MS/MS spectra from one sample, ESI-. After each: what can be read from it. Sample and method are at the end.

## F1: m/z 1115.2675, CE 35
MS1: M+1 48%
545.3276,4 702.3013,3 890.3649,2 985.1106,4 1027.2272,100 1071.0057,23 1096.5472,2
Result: Ion formula probably C54H51O26-. Another ion of the same compound would help confirm this. It comes off at 3507 s.

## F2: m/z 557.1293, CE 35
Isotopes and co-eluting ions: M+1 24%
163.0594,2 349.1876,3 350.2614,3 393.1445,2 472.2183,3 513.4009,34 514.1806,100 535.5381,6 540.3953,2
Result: Ion formula probably C27H25O13-. A better scan would help confirm this. Much of the strong signal is not assigned to this ion. It comes off at 3509 s.

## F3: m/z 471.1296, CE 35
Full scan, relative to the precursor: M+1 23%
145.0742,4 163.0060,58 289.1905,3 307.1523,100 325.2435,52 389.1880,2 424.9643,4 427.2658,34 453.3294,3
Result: Ion formula C24H23O10-; adduct and structure open. A better scan would help confirm this. Much of the strong signal is not assigned to this ion. It comes off at 3508 s.

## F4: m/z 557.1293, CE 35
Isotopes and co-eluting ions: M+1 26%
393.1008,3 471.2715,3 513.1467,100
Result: Ion formula probably C27H25O13-. A better scan would help confirm this. It comes off at 3511 s.

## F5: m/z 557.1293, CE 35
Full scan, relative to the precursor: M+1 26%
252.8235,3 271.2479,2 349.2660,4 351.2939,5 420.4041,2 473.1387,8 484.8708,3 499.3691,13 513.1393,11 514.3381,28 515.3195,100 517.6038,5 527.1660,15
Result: Ion formula probably C27H25O13-. A better scan would help confirm this. Much of the strong signal is not assigned to this ion. It comes off at 3503 s.

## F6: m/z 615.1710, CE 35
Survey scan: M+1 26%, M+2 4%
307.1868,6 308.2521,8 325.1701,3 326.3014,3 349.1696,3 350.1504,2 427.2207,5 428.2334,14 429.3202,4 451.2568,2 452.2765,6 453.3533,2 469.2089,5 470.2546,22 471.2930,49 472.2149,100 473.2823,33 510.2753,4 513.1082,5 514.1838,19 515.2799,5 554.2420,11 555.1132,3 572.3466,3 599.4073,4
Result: Ion formula C30H31O14-; adduct and structure open. A better scan would help confirm this. Much of the strong signal is not assigned to this ion. It comes off at 3517 s.

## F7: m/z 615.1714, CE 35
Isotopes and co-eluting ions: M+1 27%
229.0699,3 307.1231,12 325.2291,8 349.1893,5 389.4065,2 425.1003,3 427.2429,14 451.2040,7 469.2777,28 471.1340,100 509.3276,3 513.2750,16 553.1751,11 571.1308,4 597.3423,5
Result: Ion formula C30H31O14-; adduct and structure open. A better scan would help confirm this. It comes off at 3502 s.

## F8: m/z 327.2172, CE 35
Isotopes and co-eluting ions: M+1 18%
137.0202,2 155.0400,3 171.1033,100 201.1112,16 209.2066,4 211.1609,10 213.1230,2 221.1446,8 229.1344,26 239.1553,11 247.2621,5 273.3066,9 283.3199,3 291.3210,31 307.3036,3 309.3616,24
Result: Ion formula probably C18H31O5-. Much of the strong signal is not assigned to this ion. It comes off at 3526 s.

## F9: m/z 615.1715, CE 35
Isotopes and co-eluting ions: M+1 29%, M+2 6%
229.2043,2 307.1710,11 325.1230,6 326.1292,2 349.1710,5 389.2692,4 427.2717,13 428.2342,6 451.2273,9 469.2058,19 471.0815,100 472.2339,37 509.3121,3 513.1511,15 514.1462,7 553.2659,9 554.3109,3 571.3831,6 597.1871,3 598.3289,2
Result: Ion formula C30H31O14-; adduct and structure open. A better scan would help confirm this. It comes off at 3504 s.

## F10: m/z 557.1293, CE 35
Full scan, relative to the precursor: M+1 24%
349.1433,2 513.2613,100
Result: Ion formula probably C27H25O13-. A better scan would help confirm this. Much of the strong signal is not assigned to this ion. It comes off at 3509 s.

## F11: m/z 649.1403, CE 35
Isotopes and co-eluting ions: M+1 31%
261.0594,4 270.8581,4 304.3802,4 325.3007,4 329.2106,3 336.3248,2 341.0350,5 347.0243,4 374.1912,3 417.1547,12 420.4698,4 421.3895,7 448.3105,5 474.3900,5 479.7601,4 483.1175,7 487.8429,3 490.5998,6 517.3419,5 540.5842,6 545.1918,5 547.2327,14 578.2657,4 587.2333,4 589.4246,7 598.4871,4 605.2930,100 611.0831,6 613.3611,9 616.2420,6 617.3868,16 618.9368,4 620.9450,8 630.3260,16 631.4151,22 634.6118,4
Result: Ion formula probably C29H29O17-. Much of the strong signal is not assigned to this ion. It comes off at 3530 s.

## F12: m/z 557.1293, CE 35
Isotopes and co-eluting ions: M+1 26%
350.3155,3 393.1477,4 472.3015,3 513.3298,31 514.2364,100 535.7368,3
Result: Ion formula probably C27H25O13-. A better scan would help confirm this. Much of the strong signal is not assigned to this ion. It comes off at 3511 s.

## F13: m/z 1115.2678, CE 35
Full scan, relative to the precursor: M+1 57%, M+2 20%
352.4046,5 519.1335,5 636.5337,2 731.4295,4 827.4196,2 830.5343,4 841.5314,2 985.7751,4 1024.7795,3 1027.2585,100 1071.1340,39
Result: Ion formula probably C54H51O26-. Another ion of the same compound would help confirm this. It comes off at 3511 s.

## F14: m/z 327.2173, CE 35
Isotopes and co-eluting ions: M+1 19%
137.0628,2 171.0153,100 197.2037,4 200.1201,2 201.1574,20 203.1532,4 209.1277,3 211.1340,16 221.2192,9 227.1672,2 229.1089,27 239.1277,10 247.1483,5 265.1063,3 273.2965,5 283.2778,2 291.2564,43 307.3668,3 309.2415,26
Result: Ion formula probably C18H31O5-. Much of the strong signal is not assigned to this ion. It comes off at 3524 s.

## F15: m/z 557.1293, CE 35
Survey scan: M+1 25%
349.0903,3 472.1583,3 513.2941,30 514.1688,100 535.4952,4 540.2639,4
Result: Ion formula probably C27H25O13-. A better scan would help confirm this. Much of the strong signal is not assigned to this ion. It comes off at 3507 s.

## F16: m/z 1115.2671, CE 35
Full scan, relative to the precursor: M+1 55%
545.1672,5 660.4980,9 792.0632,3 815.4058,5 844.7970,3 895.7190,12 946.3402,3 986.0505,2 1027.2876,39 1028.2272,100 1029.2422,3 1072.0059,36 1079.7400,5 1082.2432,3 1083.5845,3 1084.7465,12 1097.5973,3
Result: Ion formula probably C54H51O26-. Another ion of the same compound would help confirm this. It comes off at 3514 s.
Fragment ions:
- 1028.2272 = C50H44O24-•
- 1027.2876 = C52H51O22- (C2O4 lost)

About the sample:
Listed for the study as a whole: Petroselinum crispum, blank sample
Instrument: LTQ-FT (Thermo Fisher Scientific)
Run details: treatment: cultivation shelf grown, 34S labeled; cultivar: Paramount; organism: Petroselinum crispum
Project: LC-MS analysis of parsley
